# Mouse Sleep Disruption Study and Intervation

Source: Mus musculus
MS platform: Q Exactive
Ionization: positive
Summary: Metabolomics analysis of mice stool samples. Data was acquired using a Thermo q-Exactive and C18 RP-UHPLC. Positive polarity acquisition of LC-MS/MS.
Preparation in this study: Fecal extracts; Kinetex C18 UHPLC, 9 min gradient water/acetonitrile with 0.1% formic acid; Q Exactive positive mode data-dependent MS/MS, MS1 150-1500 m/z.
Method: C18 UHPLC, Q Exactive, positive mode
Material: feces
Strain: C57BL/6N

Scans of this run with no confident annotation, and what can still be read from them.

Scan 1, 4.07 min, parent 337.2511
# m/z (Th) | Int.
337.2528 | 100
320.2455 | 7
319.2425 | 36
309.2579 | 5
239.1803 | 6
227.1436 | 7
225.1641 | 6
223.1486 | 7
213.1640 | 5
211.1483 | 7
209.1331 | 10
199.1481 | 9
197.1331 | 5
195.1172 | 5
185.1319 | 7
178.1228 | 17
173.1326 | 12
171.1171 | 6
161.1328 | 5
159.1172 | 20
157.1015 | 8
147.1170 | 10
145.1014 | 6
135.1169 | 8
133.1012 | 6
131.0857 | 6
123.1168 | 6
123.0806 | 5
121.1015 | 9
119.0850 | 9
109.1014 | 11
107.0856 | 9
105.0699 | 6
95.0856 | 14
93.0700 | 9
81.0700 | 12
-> Losses from the precursor: CO to 309.2579. Composition C24H33O+; not identified further. A better scan would help confirm this. (p = 0.96)

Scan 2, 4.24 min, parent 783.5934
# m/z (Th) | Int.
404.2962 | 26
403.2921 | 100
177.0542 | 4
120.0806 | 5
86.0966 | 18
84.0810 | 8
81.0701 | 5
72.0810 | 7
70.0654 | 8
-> Small ions: 86.0966 C5H12N+, 84.0810 C5H10N+, 72.0810 C4H10N+, 70.0654 C4H8N+. Commonly read as 86.0966 (leucine or isoleucine immonium), though other structures fit.

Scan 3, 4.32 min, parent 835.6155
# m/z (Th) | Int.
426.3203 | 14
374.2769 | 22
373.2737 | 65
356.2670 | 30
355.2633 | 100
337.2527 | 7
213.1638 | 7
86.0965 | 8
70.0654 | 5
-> Best ion formula, uncertain: C48H84NO10+. The selected precursor is its M+1 isotope peak. (p = 0.66)

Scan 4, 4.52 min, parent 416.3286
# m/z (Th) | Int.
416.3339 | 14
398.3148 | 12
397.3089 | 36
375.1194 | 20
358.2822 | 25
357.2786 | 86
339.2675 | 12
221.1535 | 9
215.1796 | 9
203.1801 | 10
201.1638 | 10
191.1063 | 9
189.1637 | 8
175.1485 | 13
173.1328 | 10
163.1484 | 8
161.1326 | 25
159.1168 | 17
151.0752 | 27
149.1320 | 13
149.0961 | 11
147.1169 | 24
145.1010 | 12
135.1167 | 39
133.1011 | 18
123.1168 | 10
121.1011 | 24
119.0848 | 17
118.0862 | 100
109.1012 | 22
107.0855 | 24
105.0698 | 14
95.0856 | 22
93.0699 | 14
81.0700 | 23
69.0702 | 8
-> Small ions: 161.1326 C12H17+, 147.1169 C11H15+, 135.1167 C10H15+, 121.1011 C9H13+, 118.0862 C5H12NO2+, 107.0855 C8H11+, 95.0856 C7H11+, 81.0700 C6H9+. Formula candidates: C25H42N3O2+ 0.35.

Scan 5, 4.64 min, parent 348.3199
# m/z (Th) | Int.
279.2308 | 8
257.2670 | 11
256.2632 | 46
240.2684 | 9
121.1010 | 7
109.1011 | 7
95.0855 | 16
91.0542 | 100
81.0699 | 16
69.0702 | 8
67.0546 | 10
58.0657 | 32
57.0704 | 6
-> Small ions: 121.1010 C9H13+, 109.1011 C8H13+, 95.0855 C7H11+, 91.0542 C7H7+, 81.0699 C6H9+, 69.0702 C5H9+, 67.0546 C5H7+, 58.0657 C3H8N+. Commonly read as 91.0542 (benzyl or tropylium), though other structures fit.

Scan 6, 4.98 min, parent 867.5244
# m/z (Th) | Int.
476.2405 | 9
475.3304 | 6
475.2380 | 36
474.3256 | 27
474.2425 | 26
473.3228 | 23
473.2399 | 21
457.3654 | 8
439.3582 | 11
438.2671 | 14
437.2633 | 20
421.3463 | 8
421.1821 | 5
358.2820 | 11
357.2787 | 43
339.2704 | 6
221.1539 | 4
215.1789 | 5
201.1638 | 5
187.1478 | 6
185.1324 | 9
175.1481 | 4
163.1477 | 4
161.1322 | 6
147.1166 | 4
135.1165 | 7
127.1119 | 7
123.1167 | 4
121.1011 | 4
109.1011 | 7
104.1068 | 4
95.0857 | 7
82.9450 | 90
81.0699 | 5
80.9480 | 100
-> Small ions: 161.1322 C12H17+, 135.1165 C10H15+, 109.1011 C8H13+, 95.0857 C7H11+, 81.0699 C6H9+.
